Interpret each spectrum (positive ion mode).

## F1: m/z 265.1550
MAJOR [>25%]: [72.0804 [C4H10N+ loss of C10H11NO3],116.0707 [C5H10NO2+ loss of C9H11NO],120.0811 [C8H10N+ loss of C6H11NO3]]
MODERATE [5-25%]: [70.0651 [C4H8N+ loss of C10H13NO3],103.0544 [C8H7+ loss of C6H14N2O3],121.0840,166.0870 [C9H12NO2+ loss of C5H9NO],263.1404,265.1540 [precursor]]
ID: C14H21N2O3+; most likely C14H20N2O3 as [M+H]+. No structure assigned. Likely class: Carboxylic acids and derivatives. Confidence 0.97. RT = 164 s.
Structure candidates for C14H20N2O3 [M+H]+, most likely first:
  Valylphenylalanine, CC(C)C(N)C(=O)NC(Cc1ccccc1)C(=O)O (10%)
  none of these (90%)

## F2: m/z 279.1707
MAJOR [>25%]: [120.0810 [C8H10N+ loss of C7H13NO3]]
MODERATE [5-25%]: [86.0967 [C5H12N+ loss of C10H11NO3],103.0544 [C8H7+ loss of C7H16N2O3],121.0845,232.0970,279.1710 [precursor]]
MINOR [<5%]: [84.0817,93.0709,129.1023,233.1648]
ID: Tentatively H-Leu-Phe-OH, CC(C)CC(N)C(=O)NC(Cc1ccccc1)C(=O)O or a related isomer (C15H22N2O3, [M+H]+). Likely class: Carboxylic acids and derivatives. Confidence 0.69. RT = 282 s.
Structure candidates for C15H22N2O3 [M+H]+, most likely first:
  H-Leu-Phe-OH, CC(C)CC(N)C(=O)NC(Cc1ccccc1)C(=O)O (16%)
  Phenylalanylisoleucine, CCC(C)C(NC(=O)C(N)Cc1ccccc1)C(=O)O (11%)
  H-Ile-Phe, CCC(C)C(N)C(=O)NC(Cc1ccccc1)C(=O)O (8%)
  H-Phe-Leu-OH, CC(C)CC(NC(=O)C(N)Cc1ccccc1)C(=O)O (3%)
  none of these (62%)

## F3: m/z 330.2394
MAJOR [>25%]: [72.0807 [C4H10N+],171.1496 [C9H19N2O+ loss of C7H13NO3],199.1446 [C10H19N2O2+ loss of C6H13NO2]]
MODERATE [5-25%]: [86.0965 [C5H12N+],128.1077 [C7H14NO+],132.1014 [C6H14NO2+ loss of C10H18N2O2],172.1527,200.1469,213.1244 [C10H17N2O3+ loss of C6H15NO],231.1719 [C11H23N2O3+ loss of C5H9NO]]
ID: C16H32N3O4+; most likely C16H31N3O4 as [M+H]+. No structure assigned. Confidence 0.97. RT = 295 s.
Structure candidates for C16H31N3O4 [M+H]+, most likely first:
  Val-Val-Leu, CC(C)CC(NC(=O)C(NC(=O)C(N)C(C)C)C(C)C)C(=O)O (29%)
  Val-Val-Ile, CCC(C)C(NC(=O)C(NC(=O)C(N)C(C)C)C(C)C)C(=O)O (18%)
  none of these (53%)

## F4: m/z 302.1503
MAJOR [>25%]: [70.0648 [C4H8N+],86.0964 [C5H12N+],132.0810 [C9H10N+ loss of C7H10N2O3],159.0916 [C10H11N2+ loss of C6H9NO3],201.1239,285.1238 [C16H17N2O3+ loss of NH3],302.1500 [precursor]]
MODERATE [5-25%]: [84.0802 [C5H10N+],102.0913 [C5H12NO+],143.1178 [C7H15N2O+ loss of C9H5NO2]]
ID: [M+H]+ of C16H19N3O3; probably trp-pro, NC(Cc1c[nH]c2ccccc12)C(=O)N1CCCC1C(=O)O or a near isomer. Likely class: Carboxylic acids and derivatives. Confidence 0.80. RT = 303 s.
Structure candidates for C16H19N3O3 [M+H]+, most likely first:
  trp-pro, NC(Cc1c[nH]c2ccccc12)C(=O)N1CCCC1C(=O)O (80%)
  none of these (20%)

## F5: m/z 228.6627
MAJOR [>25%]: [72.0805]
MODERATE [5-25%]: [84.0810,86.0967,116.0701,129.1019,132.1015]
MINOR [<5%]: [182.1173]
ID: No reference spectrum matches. No confident formula. RT = 315 s

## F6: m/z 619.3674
MAJOR [>25%]: [201.1237 [C9H17N2O3+],283.1295,301.1398,619.3653 [precursor]]
MODERATE [5-25%]: [84.0808 [C5H10N+],102.0915 [C5H12NO+],184.0968 [C9H14NO3+],202.1265,319.2344 [C14H31N4O4+],540.0067]
ID: C27H51N6O10+; most likely C27H50N6O10 as [M+H]+. No structure assigned. Likely class: Fatty Acyls. Confidence 0.97. RT = 324 s.
Structure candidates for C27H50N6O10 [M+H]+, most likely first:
  Desferrioxamine G1, NCCCCCN(O)C(=O)CCC(O)=NCCCCCN(O)C(=O)CCC(O)=NCCCCCN(O)C(=O)CCC(=O)O (11%)
  none of these (89%)

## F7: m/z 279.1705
MAJOR [>25%]: [86.0962 [C5H12N+ loss of C10H11NO3],120.0807 [C8H10N+ loss of C7H13NO3]]
MODERATE [5-25%]: [103.0546 [C8H7+ loss of C7H16N2O3],121.0837,129.1023 [C6H13N2O+ loss of C9H10O2],279.1700 [precursor]]
MINOR [<5%]: [72.0802,84.0806,116.0711,166.0854]
ID: Tentatively H-Leu-Phe-OH, CC(C)CC(N)C(=O)NC(Cc1ccccc1)C(=O)O or a related isomer (C15H22N2O3, [M+H]+). Likely class: Carboxylic acids and derivatives. Confidence 0.69. RT = 328 s.
Structure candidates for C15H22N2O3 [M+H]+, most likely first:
  H-Leu-Phe-OH, CC(C)CC(N)C(=O)NC(Cc1ccccc1)C(=O)O (16%)
  Phenylalanylisoleucine, CCC(C)C(NC(=O)C(N)Cc1ccccc1)C(=O)O (11%)
  H-Ile-Phe, CCC(C)C(N)C(=O)NC(Cc1ccccc1)C(=O)O (8%)
  H-Phe-Leu-OH, CC(C)CC(NC(=O)C(N)Cc1ccccc1)C(=O)O (3%)
  none of these (62%)

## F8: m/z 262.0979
MAJOR [>25%]: [217.0761 [C15H9N2+ loss of CH3NO],262.0975 [precursor]]
MODERATE [5-25%]: [218.0811,219.0919 [C15H11N2+ loss of HNCO]]
MINOR [<5%]: [84.0809,86.0968,120.0816,220.0954,235.0870 [C15H11N2O+ loss of HCN],244.0878 [C16H10N3+ loss of H2O]]
ID: Tentatively 10H-indolo[3,2-b]quinoline-11-carboxamide, NC(=O)c1c2ccccc2nc2c1[nH]c1ccccc12 (C16H11N3O, [M+H]+). Confidence 0.64. RT = 345 s.
Structure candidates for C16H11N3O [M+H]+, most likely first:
  10H-indolo[3,2-b]quinoline-11-carboxamide, NC(=O)c1c2ccccc2nc2c1[nH]c1ccccc12 (64%)
  none of these (36%)

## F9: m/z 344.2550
MAJOR [>25%]: [72.0805 [C4H10N+],86.0964 [C5H12N+],185.1650 [C10H21N2O+ loss of C7H13NO3],213.1596 [C11H21N2O2+ loss of C6H13NO2]]
MODERATE [5-25%]: [84.0807 [C5H10N+],132.1021 [C6H14NO2+],214.1640,231.1704 [C11H23N2O3+ loss of C6H11NO]]
MINOR [<5%]: [87.0995,186.1682]
ID: Tentatively Val-Leu-Ile, CCC(C)C(NC(=O)C(CC(C)C)NC(=O)C(N)C(C)C)C(=O)O or a related isomer (C17H33N3O4, [M+H]+). Likely class: Polypeptides. Confidence 0.52. RT = 347 s.
Structure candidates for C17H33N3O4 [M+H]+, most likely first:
  Val-Ile-Ile, CCC(C)C(NC(=O)C(NC(=O)C(N)C(C)C)C(C)CC)C(=O)O (6%)
  Val-Ile-Leu, CCC(C)C(NC(=O)C(N)C(C)C)C(=O)NC(CC(C)C)C(=O)O (4%)
  Val-Leu-Ile, CCC(C)C(NC(=O)C(CC(C)C)NC(=O)C(N)C(C)C)C(=O)O (3%)
  none of these (87%)

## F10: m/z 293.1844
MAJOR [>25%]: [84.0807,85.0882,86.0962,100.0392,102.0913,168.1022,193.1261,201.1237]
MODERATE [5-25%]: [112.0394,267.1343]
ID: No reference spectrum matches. Ranked ion formulas (unconfirmed): C16H25N2O3+ 0.18. Small ions: 112.0394 C5H6NO2+, 100.0392 C4H6NO2+, 86.0962 C5H12N+, 84.0807 C5H10N+. Often a marker: 86.0962 (leucine or isoleucine immonium), 84.0807 (lysine or pipecolate immonium); isomers are possible. RT = 354 s

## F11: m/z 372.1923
MAJOR [>25%]: [128.0705 [C6H10NO2+],132.0807 [C9H10N+],257.1293 [C15H17N2O2+ loss of C5H9NO2],372.1925 [precursor]]
MODERATE [5-25%]: [70.0646 [C4H8N+],84.0809 [C5H10N+],86.0965 [C5H12N+],201.1387 [C13H17N2+ loss of C7H9NO4],229.1339 [C14H17N2O+ loss of C6H9NO3],275.1399 [C15H19N2O3+ loss of C5H7NO]]
ID: C20H26N3O4+; most likely C20H25N3O4 as [M+H]+. No structure assigned. Likely class: Carboxylic acids and derivatives. Confidence 0.73. RT = 356 s

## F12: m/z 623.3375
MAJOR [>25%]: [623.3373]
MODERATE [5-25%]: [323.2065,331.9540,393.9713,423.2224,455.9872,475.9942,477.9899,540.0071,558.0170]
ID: Tentative composition C27H48N6NaO9+. RT = 361 s

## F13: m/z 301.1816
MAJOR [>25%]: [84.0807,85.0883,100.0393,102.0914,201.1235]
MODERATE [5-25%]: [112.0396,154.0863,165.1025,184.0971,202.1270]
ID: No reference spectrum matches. No confident formula. Small ions: 100.0393 C4H6NO2+, 84.0807 C5H10N+. Often a marker: 84.0807 (lysine or pipecolate immonium); isomers are possible. RT = 366 s

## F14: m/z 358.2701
MAJOR [>25%]: [86.0964 [C5H12N+],199.1802 [C11H23N2O+ loss of C7H13NO3],227.1763 [C12H23N2O2+ loss of C6H13NO2]]
MODERATE [5-25%]: [70.0645 [C4H8N+],84.0810 [C5H10N+],129.1028 [C6H13N2O+],132.1029 [C6H14NO2+],245.1869 [C12H25N2O3+ loss of C6H11NO]]
MINOR [<5%]: [87.1002,200.1838]
ID: C18H36N3O4+; most likely C18H35N3O4 as [M+H]+. No structure assigned. Confidence 0.99. RT = 373 s.
Structure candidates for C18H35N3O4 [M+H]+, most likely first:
  Leu-leu-leu, CC(C)CC(N)C(=O)NC(CC(C)C)C(=O)NC(CC(C)C)C(=O)O (15%)
  Ile-Ile-Ile, CCC(C)C(N)C(=O)NC(C(=O)NC(C(=O)O)C(C)CC)C(C)CC (4%)
  none of these (81%)

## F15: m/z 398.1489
MAJOR [>25%]: [182.0499 [C6H8N5S+],266.1073 [C11H16N5OS+ loss of C5H8O4],398.1487 [precursor]]
MODERATE [5-25%]: [86.0964 [C5H12N+],183.0519,231.0704 [C11H11N4S+ loss of C5H13NO5],248.0981,267.1105]
MINOR [<5%]: [201.1236 [C9H17N2O3+ loss of C7H7N3O2S],227.1180]
ID: Tentatively 2-Methylthioribosyl-trans-zeatin, CSc1nc(NCC=C(C)CO)c2ncn(C3OC(CO)C(O)C3O)c2n1 (C16H23N5O5S, [M+H]+). Confidence 0.69. RT = 387 s.
Structure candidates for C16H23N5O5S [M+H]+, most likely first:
  2-Methylthioribosyl-trans-zeatin, CSc1nc(NCC=C(C)CO)c2ncn(C3OC(CO)C(O)C3O)c2n1 (69%)
  none of these (31%)

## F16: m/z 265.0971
MAJOR [>25%]: [206.0841 [C14H10N2+•],247.0867 [C16H11N2O+ loss of H2O],265.0978 [precursor]]
MODERATE [5-25%]: [167.0606 [C11H7N2+ loss of C5H6O2],185.0712 [C11H9N2O+ loss of C5H4O],207.0899,219.0915 [C15H11N2+ loss of CH2O2],220.0953,235.0866 [C15H11N2O+ loss of CH2O],248.0907]
ID: Likely Perlolyrine, OCc1ccc(-c2nccc3c2[nH]c2ccccc23)o1 (C16H12N2O2, [M+H]+). Confidence 0.74. RT = 388 s.
Structure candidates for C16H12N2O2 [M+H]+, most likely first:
  Perlolyrine, OCc1ccc(-c2nccc3c2[nH]c2ccccc23)o1 (74%)
  none of these (26%)

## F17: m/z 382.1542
MAJOR [>25%]: [182.0496,250.1125 [C11H16N5S+ loss of C5H8O4],382.1548 [precursor]]
MODERATE [5-25%]: [183.0516,194.0493,251.1163]
MINOR [<5%]: [134.0460,184.0450]
ID: Likely CSc1nc(NCC=C(C)C)c2ncn(C3OC(CO)C(O)C3O)c2n1 (C16H23N5O4S, [M+H]+). Likely class: Purine nucleosides. Confidence 0.77. RT = 513 s.
Structure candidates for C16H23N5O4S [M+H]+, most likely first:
  CSc1nc(NCC=C(C)C)c2ncn(C3OC(CO)C(O)C3O)c2n1 (77%)
  none of these (23%)

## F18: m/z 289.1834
MAJOR [>25%]: [81.0699 [C6H9+],95.0856 [C7H11+ loss of C8H18O3S],271.1727 [C15H27O2S+ loss of H2O]]
MODERATE [5-25%]: [67.0540 [C5H7+],79.0543 [C6H7+],93.0696 [C7H9+ loss of C8H20O3S],107.0852 [C8H11+ loss of C7H18O3S],109.1010 [C8H13+ loss of C7H16O3S],121.1014 [C9H13+ loss of C6H16O3S],272.1764]
ID: C15H29O3S+; most likely C15H28O3S as [M+H]+. No structure assigned. Confidence 0.82. RT = 575 s

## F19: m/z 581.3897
MAJOR [>25%]: [273.1886 [C15H29O2S+],291.1991 [C15H31O3S+]]
MODERATE [5-25%]: [274.1926,292.2021,306.2436]
MINOR [<5%]: [97.1008,245.1947 [C14H29OS+],275.1884]
ID: Tentative composition C30H61O6S2+. Confidence 0.84. RT = 618 s

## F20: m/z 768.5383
MAJOR [>25%]: [376.2593 [C21H34N3O3+],393.2853 [C21H37N4O3+],398.2411]
MODERATE [5-25%]: [377.2626,394.2863]
MINOR [<5%]: [378.2668,395.2327 [C24H31N2O3+],404.2378,582.8589,583.3592]
ID: Tentatively CC(C)(C)C(=O)Nc1cc(NC(=O)C(C)(C)C)cc(NC(=O)C(C)(C)C)c1 (C21H33N3O3, [2M+NH4]+). Likely class: Benzene and substituted derivatives. Another ion of the same compound would help confirm this. Confidence 0.65. RT = 631 s

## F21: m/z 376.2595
MAJOR [>25%]: [376.2596 [precursor]]
MODERATE [5-25%]: [208.1448 [C11H18N3O+ loss of C10H16O2],209.1287 [C11H17N2O2+ loss of C10H17NO],218.1291 [C12H16N3O+ loss of C9H18O2],275.1757 [C16H23N2O2+ loss of C5H11NO],292.2025 [C16H26N3O2+ loss of C5H8O],293.1873 [C16H25N2O3+ loss of C5H9N],302.1867 [C17H24N3O2+ loss of C4H10O]]
MINOR [<5%]: [125.0711 [C6H9N2O+],126.0551 [C6H8NO2+]]
ID: Likely CC(C)(C)C(=O)Nc1cc(NC(=O)C(C)(C)C)cc(NC(=O)C(C)(C)C)c1 (C21H33N3O3, [M+H]+). Likely class: Benzene and substituted derivatives. Confidence 0.71. RT = 631 s.
Structure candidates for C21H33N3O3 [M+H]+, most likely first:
  CC(C)(C)C(=O)Nc1cc(NC(=O)C(C)(C)C)cc(NC(=O)C(C)(C)C)c1 (71%)
  none of these (29%)

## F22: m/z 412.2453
MAJOR [>25%]: [271.2273 [C16H31O3+ loss of C2H8NO4P]]
MODERATE [5-25%]: [272.2305]
MINOR [<5%]: [95.0854 [C7H11+]]
ID: The ion is C18H39NO7P+. Likely class: Glycerophospholipids. Confidence 0.99. RT = 635 s

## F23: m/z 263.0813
MAJOR [>25%]: [167.0603 [C11H7N2+ loss of C5H4O2],185.0710,263.0813 [precursor]]
MODERATE [5-25%]: [140.0492 [C10H6N+ loss of C6H5NO2],168.0636,186.0750,195.0552 [C12H7N2O+ loss of C4H4O],213.0661 [C12H9N2O2+ loss of C4H2]]
MINOR [<5%]: [196.0589]
ID: Tentatively furan-2-yl(9H-pyrido[3,4-b]indol-1-yl)methanone, O=C(c1ccco1)c1nccc2c1[nH]c1ccccc12 (C16H10N2O2, [M+H]+). Confidence 0.66. RT = 670 s.
Structure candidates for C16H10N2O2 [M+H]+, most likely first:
  furan-2-yl(9H-pyrido[3,4-b]indol-1-yl)methanone, O=C(c1ccco1)c1nccc2c1[nH]c1ccccc12 (66%)
  furan-2-yl(pyrrolo[1,2-a]quinoxalin-4-yl)methanone, O=C(c1ccco1)c1nc2ccccc2n2cccc12 (3%)
  none of these (31%)

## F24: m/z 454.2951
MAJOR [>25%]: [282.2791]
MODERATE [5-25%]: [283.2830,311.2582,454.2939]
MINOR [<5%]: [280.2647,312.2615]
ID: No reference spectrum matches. Ranked ion formulas (unconfirmed): C28H40NO4+ 0.44. RT = 692 s

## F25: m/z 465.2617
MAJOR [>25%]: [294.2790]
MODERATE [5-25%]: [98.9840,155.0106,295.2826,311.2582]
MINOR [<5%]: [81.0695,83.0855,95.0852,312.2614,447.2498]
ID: The ion is C22H42O8P+. Another ion of the same compound would help confirm this. RT = 692 s

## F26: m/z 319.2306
MAJOR [>25%]: [301.2195 [C17H33O2S+ loss of H2O]]
MODERATE [5-25%]: [69.0698 [C5H9+],81.0701 [C6H9+],83.0855 [C6H11+],95.0858 [C7H11+],97.1015 [C7H13+],302.2232]
MINOR [<5%]: [93.0702,303.2168,319.2302 [precursor]]
ID: C17H35O3S+; most likely C17H34O3S as [M+H]+. No structure assigned. Likely class: Fatty Acyls. Confidence 0.81. RT = 707 s

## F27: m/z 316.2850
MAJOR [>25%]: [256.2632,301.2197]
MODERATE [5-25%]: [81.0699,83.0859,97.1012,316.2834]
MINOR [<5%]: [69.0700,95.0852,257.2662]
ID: Tentative composition C18H38NO3+. This spectrum alone may not be enough to confirm it. Much of the strong signal is not assigned to this ion. RT = 708 s

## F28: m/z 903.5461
MAJOR [>25%]: [311.2581 [C19H35O3+],452.2768]
MODERATE [5-25%]: [312.2617,453.2796,903.5447 [precursor]]
MINOR [<5%]: [216.0634,280.2641 [C18H34NO+],391.2251,434.2669,454.2825]
ID: Tentative composition C42H85N2O14P2+. Likely class: Glycerophospholipids. Confidence 0.82. RT = 712 s

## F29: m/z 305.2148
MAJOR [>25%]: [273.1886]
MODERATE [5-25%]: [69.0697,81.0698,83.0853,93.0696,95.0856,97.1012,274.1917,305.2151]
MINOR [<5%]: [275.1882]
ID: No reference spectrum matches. Ranked ion formulas (unconfirmed): C16H33O3S+ 0.62. Top candidate: [M+H]+ of C16H32O3S. Assuming C16H33O3S+: main product ions: 273.1886 C15H29O2S+, 97.1012 C7H13+, 95.0856 C7H11+, 93.0696 C7H9+, 83.0853 C6H11+, 81.0698 C6H9+, 69.0697 C5H9+. Losses from the precursor: CH4O to 273.1886. RT = 717 s

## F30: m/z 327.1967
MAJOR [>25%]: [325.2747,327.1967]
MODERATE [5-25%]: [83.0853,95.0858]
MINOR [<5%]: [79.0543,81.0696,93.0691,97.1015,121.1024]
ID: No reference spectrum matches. No confident formula. Small ions: 121.1024 C9H13+, 97.1015 C7H13+, 95.0858 C7H11+, 83.0853 C6H11+, 81.0696 C6H9+, 79.0543 C6H7+. RT = 721 s

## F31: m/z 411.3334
MAJOR [>25%]: [411.3331 [precursor]]
MODERATE [5-25%]: [70.0650 [C4H8N+],112.0873 [C5H10N3+],115.0868 [C5H11N2O+],116.0709 [C5H10NO2+],158.0927 [C6H12N3O2+],175.1193 [C6H15N4O2+],352.2852 [C21H38NO3+ loss of CH5N3]]
MINOR [<5%]: [114.1030 [C5H12N3+],130.0973 [C5H12N3O+]]
ID: C22H43N4O3+; most likely C22H42N4O3 as [M+H]+. No structure assigned. Likely class: Carboxylic acids and derivatives. This scan alone may not settle the call. Confidence 0.92. RT = 730 s

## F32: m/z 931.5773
MAJOR [>25%]: [325.2740 [C20H37O3+],466.2927]
MODERATE [5-25%]: [326.2775,467.2959,931.5760 [precursor]]
MINOR [<5%]: [155.0105,216.0636 [C5H15NO6P+],294.2797 [C19H36NO+],405.2401,448.2824]
ID: Tentative composition C44H89N2O14P2+. Likely class: Glycerophospholipids. Confidence 0.81. RT = 748 s

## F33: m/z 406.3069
MAJOR [>25%]: [110.0714 [C5H8N3+],156.0770 [C6H10N3O2+],406.3068 [precursor]]
MODERATE [5-25%]: [111.0739]
MINOR [<5%]: [83.0606,93.0443,95.0606,155.0099,157.0813]
ID: C23H40N3O3+; most likely C23H39N3O3 as [M+H]+. No structure assigned. Likely class: Carboxylic acids and derivatives. Confidence 0.99. RT = 750 s

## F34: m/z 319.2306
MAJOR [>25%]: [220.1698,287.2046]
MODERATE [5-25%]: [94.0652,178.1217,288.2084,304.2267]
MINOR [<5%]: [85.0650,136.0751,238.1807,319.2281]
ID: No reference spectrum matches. No confident formula. Losses from the precursor: CH4O to 287.2046. Small ions: 94.0652 C6H8N+. RT = 769 s

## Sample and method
Organism or sample type: Pseudoalteromonas
MS platform: impact II
Study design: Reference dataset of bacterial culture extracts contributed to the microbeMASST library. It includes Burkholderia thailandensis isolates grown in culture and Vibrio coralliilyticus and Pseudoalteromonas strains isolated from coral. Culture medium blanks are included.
This injection: material: bacterial culture from coral isolate; extract: dried (lyophilized) material
MassIVE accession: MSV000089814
